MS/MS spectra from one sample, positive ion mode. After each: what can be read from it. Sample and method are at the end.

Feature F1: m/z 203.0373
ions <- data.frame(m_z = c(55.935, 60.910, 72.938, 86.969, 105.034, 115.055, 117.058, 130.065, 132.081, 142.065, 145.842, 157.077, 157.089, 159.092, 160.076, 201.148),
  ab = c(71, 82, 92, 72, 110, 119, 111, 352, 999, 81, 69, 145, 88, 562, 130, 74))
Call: Small ions: 115.055 C9H7+. No confident formula. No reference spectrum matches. Eluted at 9.7 min. Energy setting: 55.

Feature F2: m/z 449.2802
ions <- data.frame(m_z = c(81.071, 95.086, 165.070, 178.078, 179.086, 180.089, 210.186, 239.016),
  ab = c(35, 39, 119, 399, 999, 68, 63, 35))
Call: Ion C28H37N2O3+, likely [M+H]+ of C28H36N2O3; structure open. The spectrum may be mixed. Eluted at 9.7 min. Energy setting: 55.

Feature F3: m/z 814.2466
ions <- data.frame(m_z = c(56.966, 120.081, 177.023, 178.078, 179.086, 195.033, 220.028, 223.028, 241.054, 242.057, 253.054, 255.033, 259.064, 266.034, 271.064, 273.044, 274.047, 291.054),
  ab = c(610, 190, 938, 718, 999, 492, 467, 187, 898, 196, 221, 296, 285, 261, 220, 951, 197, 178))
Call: Small ions: 120.081 C8H10N+. No confident formula. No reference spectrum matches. The spectrum may be mixed. Eluted at 9.7 min. Energy setting: 55.

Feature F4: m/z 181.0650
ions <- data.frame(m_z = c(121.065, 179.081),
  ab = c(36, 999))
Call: Ion C13H9O+, likely [M+H]+ of C13H8O; structure open. Much of the strong signal is not assigned to this ion. The spectrum may be mixed. Eluted at 9.7 min. Energy setting: 55.

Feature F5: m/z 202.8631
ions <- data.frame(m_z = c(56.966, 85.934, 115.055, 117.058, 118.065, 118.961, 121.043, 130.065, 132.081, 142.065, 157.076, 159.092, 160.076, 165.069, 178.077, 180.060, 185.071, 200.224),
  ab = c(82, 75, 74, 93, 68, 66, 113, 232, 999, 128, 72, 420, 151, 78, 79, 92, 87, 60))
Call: No confident formula. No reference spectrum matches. Eluted at 9.7 min. Energy setting: 55.

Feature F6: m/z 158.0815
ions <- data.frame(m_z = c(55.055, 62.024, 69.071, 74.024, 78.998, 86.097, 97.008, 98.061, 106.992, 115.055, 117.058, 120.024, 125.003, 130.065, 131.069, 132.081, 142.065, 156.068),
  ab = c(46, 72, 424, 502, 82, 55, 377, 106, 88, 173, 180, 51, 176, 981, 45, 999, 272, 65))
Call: Mass differences fit C2H4O2 to 98.061. Peaks explained: 98.061 C5H8NO+, 74.024 C2H4NO2+, 69.071 C5H9+, 62.024 CH4NO2+. Ion formula probably C7H12NO3+. Much of the strong signal is not assigned to this ion. Eluted at 9.7 min. Energy setting: 55.

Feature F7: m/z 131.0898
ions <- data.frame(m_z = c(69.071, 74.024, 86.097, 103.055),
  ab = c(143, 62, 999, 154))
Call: Ion C6H12NO2+, likely [M+H]+ of C6H11NO2; structure open. The selected precursor is its M+1 isotope peak. The spectrum may be mixed. Eluted at 9.7 min. Energy setting: 55.

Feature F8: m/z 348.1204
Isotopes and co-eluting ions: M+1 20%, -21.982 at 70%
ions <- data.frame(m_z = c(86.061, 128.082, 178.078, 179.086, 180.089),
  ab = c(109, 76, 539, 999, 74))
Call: Peaks explained: 179.086 C14H11+, 86.061 C4H8NO+. Ion C19H19NNaO4+, likely [M+Na]+ of C19H19NO4; structure open. Likely class: Fluorenes. Eluted at 9.6 min. Energy setting: 55.
Possible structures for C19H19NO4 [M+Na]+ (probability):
- Fmoc-N-Me-Ala-OH, CC(C(=O)O)N(C)C(=O)OCC1c2ccccc2-c2ccccc21 0.19
- Fmoc-Abu-OH, CCC(NC(=O)OCC1c2ccccc2-c2ccccc21)C(=O)O 0.10
- 3-(9H-fluoren-9-ylmethoxycarbonylamino)butanoic acid, CC(CC(=O)O)NC(=O)OCC1c2ccccc2-c2ccccc21 0.08
- Fmoc-GABA-OH, O=C(O)CCCNC(=O)OCC1c2ccccc2-c2ccccc21 0.08
- COC(=O)C(C)NC(=O)OCC1c2ccccc2-c2ccccc21 0.06
- not listed 0.49

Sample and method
Species: Bacteroides fragilis
Mass spectrometer: Thermo Q-Exactive HF
Strain: ATCC 25285
Material: microbial cells
Time: 24 h
Treatment: 13C-labelled inulin tracer
Method: Fmoc-derivatization-LC-HRMS
This injection: sample source: Bacteroides fragilis cells
Data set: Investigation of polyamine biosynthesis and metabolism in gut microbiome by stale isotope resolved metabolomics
